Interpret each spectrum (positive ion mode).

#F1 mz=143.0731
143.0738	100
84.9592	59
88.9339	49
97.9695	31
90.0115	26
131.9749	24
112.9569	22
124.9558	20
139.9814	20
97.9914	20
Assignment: No confident formula. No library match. Elutes at 1.4 min.

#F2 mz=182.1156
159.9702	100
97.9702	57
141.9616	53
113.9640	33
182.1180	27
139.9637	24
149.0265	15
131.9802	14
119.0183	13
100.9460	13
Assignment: Ion formula probably C8H17NNaO2+. Another ion of the same compound would help confirm this. Much of the strong signal is not assigned to this ion. Elutes at 1.7 min.

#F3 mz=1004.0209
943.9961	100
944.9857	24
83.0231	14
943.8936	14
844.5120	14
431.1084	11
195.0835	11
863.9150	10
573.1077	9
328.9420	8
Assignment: Losses from the precursor: C2H4O2 to 943.9961. Low-mass fragments fit 83.0231 C3H3N2O+. No confident formula. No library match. Elutes at 2.0 min.

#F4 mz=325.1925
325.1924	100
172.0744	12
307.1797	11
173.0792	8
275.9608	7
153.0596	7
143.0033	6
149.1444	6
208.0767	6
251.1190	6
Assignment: Ion formula probably C20H25N2O2+. Elutes at 2.0 min.

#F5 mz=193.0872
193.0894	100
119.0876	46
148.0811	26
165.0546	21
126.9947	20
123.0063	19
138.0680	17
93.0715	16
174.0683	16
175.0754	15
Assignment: Losses from the precursor: C2H2O3 to 119.0876. Low-mass fragments fit 93.0715 C7H9+. No confident formula. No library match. Elutes at 2.6 min.

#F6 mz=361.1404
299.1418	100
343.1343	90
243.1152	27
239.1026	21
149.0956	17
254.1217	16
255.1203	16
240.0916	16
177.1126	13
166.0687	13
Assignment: Ion formula probably C18H21N2O6+. A better scan would help confirm this. Elutes at 3.0 min.

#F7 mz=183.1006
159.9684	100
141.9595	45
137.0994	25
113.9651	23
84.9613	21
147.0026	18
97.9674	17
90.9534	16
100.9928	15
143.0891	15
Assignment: Ion formula probably C10H15O3+. The call may need more than this one scan. Much of the strong signal is not assigned to this ion. Elutes at 3.2 min.

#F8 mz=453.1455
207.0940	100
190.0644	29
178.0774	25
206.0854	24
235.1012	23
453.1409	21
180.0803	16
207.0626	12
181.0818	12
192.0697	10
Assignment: Likely formula C22H21ClN6O3 ([M+H]+, ion C22H22ClN6O3+). Confidence 0.88. Elutes at 3.7 min.
Structure candidates for C22H21ClN6O3 [M+H]+, most likely first: 0.09 CC(O)CCc1nc(Cl)c(C(=O)O)n1Cc1ccc(-c2ccccc2-c2nn[nH]n2)cc1 (in silico); 0.03 CCCC(O)c1nc(Cl)c(C(=O)O)n1Cc1ccc(-c2ccccc2-c2nn[nH]n2)cc1 (in silico); 0.88 something else

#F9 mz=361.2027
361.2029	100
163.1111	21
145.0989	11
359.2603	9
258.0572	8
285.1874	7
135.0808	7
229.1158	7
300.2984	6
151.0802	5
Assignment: Ion formula probably C21H29O5+. Elutes at 3.7 min.

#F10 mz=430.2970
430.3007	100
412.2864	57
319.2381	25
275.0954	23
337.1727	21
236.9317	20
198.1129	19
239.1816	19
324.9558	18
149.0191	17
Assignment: Losses from the precursor: H2O to 412.2864. Ion formula probably C26H40NO4+. Much of the strong signal is not assigned to this ion. Elutes at 4.1 min.

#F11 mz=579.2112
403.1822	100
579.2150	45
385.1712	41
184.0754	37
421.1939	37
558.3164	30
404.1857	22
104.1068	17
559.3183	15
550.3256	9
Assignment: Losses from the precursor: C6H8O6 to 403.1822. Low-mass fragments fit 104.1068 C5H14NO+. Possible markers: 104.1068 (choline). No confident formula. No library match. Elutes at 5.0 min.

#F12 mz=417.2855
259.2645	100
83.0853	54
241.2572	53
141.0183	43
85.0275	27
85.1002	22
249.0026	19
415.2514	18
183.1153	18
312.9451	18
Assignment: Ion formula probably C22H41O7+. Much of the strong signal is not assigned to this ion. Elutes at 5.0 min.

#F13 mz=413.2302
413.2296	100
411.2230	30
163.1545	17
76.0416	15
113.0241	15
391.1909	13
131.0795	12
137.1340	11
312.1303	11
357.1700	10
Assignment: Losses from the precursor: C4H8 to 357.1700. Low-mass fragments fit 137.1340 C10H17+, 113.0241 C5H5O3+. No confident formula. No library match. Elutes at 5.4 min.

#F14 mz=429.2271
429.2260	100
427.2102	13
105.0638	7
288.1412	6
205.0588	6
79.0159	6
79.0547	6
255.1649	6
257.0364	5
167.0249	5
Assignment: Low-mass fragments fit 79.0547 C6H7+. No confident formula. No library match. Elutes at 5.5 min.

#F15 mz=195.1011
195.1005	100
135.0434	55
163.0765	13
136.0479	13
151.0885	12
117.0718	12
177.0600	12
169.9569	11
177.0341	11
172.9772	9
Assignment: No confident formula. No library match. Elutes at 5.6 min.

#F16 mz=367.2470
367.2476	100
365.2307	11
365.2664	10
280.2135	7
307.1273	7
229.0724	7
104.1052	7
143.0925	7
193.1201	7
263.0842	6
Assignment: Low-mass fragments fit 143.0925 C5H11N4O+. No confident formula. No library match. Elutes at 5.6 min.

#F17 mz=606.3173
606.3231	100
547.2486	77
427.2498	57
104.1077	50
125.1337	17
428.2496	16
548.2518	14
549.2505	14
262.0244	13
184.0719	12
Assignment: Losses from the precursor: C3H9N to 547.2486. Ion formula probably C30H50NNaO8P+. Another ion of the same compound would help confirm this. Confidence 0.74. Elutes at 5.7 min.

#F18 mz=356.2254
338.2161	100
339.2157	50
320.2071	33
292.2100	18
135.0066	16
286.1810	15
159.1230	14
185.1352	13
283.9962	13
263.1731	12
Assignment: Losses from the precursor: H2O to 338.2161, 2 H2O to 320.2071, CH2O2 + H2O to 292.2100. No confident formula. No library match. Elutes at 6.4 min.

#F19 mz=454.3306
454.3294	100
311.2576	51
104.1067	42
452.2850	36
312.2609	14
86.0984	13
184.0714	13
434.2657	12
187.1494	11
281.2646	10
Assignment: Tentatively the lipid LPC O-14:0 (C22H48NO6P, [M+H]+). Confidence 0.58. Elutes at 6.6 min.

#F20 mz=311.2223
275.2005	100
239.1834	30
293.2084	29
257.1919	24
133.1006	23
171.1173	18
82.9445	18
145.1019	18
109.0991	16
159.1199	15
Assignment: Losses from the precursor: 2 H2O to 275.2005, 3 H2O to 257.1919. Composition C18H31O4+; not identified further. Elutes at 6.7 min.

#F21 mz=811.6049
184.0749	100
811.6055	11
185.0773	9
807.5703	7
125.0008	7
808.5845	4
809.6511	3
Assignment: Probably PC 38:4, C46H84NO8P, as [M+H]+. The selected precursor is its M+1 isotope peak. Confidence 0.86. Elutes at 8.4 min.

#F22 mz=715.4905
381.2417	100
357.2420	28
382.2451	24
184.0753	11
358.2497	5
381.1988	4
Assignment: Ranked ion formulas (unconfirmed): C39H72O9P+ 0.17; C39H68N2NaO8+ 0.10. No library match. Elutes at 8.9 min.

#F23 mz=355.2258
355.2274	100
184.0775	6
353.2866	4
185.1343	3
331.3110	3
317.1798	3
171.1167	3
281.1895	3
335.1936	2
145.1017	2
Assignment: Ion formula probably C21H32NaO3+. A better scan would help confirm this. Elutes at 9.0 min.

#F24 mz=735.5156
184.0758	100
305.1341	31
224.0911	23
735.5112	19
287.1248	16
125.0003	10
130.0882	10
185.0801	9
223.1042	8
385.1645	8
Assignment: Low-mass fragments fit 130.0882 C6H12NO2+. No confident formula. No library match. Elutes at 9.4 min.

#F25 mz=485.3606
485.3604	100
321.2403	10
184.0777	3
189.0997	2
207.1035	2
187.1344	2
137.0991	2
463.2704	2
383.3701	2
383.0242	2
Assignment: Ranked ion formulas (unconfirmed): C26H49N2O6+ 0.09. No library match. Elutes at 9.9 min.

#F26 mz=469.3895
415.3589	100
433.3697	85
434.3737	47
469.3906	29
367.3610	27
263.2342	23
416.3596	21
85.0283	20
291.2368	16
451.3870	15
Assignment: Losses from the precursor: 2 H2O to 433.3697, 3 H2O to 415.3589. Ion formula probably C28H53O5+. Confidence 0.74. Elutes at 10.1 min.

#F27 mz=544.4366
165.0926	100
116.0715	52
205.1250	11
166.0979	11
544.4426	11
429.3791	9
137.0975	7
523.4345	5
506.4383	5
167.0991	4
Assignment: Likely formula C34H57NO4 ([M+H]+, ion C34H58NO4+). Likely class: Prenol lipids. Confidence 0.84. Elutes at 10.8 min.

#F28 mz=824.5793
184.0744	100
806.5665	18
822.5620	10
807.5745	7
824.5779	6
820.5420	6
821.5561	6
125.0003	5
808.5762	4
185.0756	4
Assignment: Losses from the precursor: H2O to 806.5665. Probably PC 38:5;O, C46H82NO9P, as [M+H]+. Confidence 0.85. Elutes at 11.6 min.

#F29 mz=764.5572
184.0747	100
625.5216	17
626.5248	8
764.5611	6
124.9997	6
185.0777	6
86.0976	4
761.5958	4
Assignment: Probably PC O-36:6, C44H78NO7P, as [M+H]+. A better scan would help confirm this. Confidence 0.72. Elutes at 13.0 min.

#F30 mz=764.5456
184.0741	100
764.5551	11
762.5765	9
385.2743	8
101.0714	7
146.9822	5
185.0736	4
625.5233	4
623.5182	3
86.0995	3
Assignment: Tentatively the lipid PC 32:1;O2 (C40H78NO10P, [M+H]+). A better scan would help confirm this. Confidence 0.54. Elutes at 14.1 min.

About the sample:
Organism: Homo sapiens
MS platform: maXis 4G
Study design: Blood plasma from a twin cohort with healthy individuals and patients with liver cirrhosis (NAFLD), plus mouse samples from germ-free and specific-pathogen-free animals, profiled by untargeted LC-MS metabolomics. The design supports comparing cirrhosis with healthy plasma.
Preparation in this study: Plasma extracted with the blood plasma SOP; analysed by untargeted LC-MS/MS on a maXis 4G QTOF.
Material: blood plasma
Clinical group: healthy
Study: Nobel twin study blood plasma
Tags: blood, serum, twins, NAFLD, Cirrhosis
Repository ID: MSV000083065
